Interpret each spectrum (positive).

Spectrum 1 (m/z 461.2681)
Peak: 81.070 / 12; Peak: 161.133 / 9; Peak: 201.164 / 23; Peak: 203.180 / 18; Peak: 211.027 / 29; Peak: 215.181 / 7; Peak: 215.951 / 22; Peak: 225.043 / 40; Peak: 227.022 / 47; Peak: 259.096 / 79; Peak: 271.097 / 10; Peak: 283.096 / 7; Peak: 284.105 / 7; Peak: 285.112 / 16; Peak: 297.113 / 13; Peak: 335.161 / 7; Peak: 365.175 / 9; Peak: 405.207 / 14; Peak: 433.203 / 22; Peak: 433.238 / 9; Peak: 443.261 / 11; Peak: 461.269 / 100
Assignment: Precursor loses C2H4 to 433.238, C4H8 to 405.207. By mass alone: 161.133 C12H17+, 81.070 C6H9+. It comes off at 16.1 min.

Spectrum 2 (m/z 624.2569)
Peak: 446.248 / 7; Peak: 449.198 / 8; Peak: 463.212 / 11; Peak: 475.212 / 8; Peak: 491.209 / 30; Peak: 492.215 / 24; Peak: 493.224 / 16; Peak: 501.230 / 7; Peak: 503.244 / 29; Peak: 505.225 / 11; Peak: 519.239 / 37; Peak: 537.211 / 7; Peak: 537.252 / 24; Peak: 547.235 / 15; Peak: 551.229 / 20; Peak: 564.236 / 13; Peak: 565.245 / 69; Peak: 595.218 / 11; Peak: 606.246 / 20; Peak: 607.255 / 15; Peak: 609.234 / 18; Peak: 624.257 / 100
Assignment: Tentative formulas, best first: C35H39NNaO8+ (97% of fragment height). Precursor loses C5H8O4 to 492.215. It comes off at 16.2 min.

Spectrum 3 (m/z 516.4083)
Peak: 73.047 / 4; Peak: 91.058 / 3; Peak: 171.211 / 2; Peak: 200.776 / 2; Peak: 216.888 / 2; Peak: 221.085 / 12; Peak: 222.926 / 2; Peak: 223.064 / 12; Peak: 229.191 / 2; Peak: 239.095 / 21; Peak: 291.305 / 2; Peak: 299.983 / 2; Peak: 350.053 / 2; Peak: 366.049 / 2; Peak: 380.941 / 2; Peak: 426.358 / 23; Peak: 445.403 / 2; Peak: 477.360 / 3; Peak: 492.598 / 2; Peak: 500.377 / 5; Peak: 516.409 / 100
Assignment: Tentative formulas, best first: C29H58NO4S+ (56% of fragment height). By mass alone: 171.211 C12H27+. It comes off at 16.2 min.

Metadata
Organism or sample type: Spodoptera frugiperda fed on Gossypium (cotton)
Acquired on: Q Exactive
Preparation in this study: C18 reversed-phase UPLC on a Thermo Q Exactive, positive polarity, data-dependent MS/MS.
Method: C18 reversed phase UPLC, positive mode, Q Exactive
Material: larval midgut content
Project: Massive Cotton pos gutcontent faeces
